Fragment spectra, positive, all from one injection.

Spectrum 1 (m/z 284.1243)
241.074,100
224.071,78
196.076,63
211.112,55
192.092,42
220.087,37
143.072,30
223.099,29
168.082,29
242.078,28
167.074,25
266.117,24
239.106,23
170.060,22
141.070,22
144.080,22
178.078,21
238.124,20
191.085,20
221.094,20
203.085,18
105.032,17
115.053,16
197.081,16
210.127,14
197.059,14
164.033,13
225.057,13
Likely calcium adduct ion: CaC11H25O4Na+. Retention time: 606 s.

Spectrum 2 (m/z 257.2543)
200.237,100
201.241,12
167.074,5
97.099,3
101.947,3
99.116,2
Best ion formula, uncertain: C15H33N2O+. A better scan would help confirm this. Retention time: 666 s.
Peak assignments: 200.237 = C13H30N+ (C2H3NO lost)

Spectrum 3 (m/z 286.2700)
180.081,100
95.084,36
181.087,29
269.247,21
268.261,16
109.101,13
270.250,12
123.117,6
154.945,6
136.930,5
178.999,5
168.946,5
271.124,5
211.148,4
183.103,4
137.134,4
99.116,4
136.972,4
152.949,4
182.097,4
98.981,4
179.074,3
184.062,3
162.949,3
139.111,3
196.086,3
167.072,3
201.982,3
Best ion formula, uncertain: C17H36NO2+. Much of the strong signal is not assigned to this ion. Retention time: 669 s.

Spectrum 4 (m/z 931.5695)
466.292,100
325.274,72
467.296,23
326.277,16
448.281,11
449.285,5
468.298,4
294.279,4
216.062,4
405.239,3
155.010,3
Best ion formula, uncertain: C44H89N2O14P2+. Retention time: 616 s.

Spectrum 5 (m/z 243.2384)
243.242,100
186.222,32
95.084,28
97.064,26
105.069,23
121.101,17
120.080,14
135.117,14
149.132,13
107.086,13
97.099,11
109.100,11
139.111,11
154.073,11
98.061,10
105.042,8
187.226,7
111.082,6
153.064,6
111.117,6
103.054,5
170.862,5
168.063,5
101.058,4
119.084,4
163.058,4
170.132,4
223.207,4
By mass alone: 97.099 C7H13+. Formula: undetermined. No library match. Retention time: 629 s.

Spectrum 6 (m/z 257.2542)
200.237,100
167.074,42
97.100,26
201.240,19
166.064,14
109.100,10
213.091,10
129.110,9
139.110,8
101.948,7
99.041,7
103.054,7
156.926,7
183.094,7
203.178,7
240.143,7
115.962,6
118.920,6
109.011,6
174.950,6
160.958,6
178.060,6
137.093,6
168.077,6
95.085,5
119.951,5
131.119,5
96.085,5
Ion C15H33N2O+, likely [M+H]+ of C15H32N2O; structure open. A better scan would help confirm this. Retention time: 663 s.
Peak assignments: 200.237 = C13H30N+ (C2H3NO lost); 139.110 = C9H15O+; 109.100 = C8H13+; 97.100 = C7H13+; 95.085 = C7H11+

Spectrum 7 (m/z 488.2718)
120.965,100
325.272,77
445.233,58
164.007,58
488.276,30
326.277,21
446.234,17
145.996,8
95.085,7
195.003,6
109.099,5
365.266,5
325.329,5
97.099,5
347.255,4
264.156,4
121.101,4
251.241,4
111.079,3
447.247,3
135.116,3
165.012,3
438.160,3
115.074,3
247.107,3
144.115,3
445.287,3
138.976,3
Composition C22H44NNaO7P+; not identified further. Retention time: 604 s.
Peak assignments: 488.276 = precursor; 445.233 = C20H39NaO7P+ (C2H5N lost); 365.266 = C20H38NaO4+; 347.255 = C20H36NaO3+; 164.007 = C2H8NNaO4P+; 145.996 = C2H6NNaO3P+; 121.101 = C9H13+; 97.099 = C7H13+; 95.085 = C7H11+

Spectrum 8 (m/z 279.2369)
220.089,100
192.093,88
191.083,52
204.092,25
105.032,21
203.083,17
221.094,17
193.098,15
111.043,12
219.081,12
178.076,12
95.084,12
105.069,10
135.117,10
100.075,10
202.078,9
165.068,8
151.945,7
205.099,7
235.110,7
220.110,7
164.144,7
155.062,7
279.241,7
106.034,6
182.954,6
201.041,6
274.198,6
Formula: undetermined. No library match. Retention time: 668 s.

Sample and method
Organism or sample type: Photorhabdus or Xenorhabdus
Instrument: impact
Preparation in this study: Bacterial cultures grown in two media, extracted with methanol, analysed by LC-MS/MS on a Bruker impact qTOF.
Sample metadata: material: bacterial culture extract; method: Bruker impact qTOF LC-MS/MS; extract: methanol
Title: PhotoXeno Thai screen
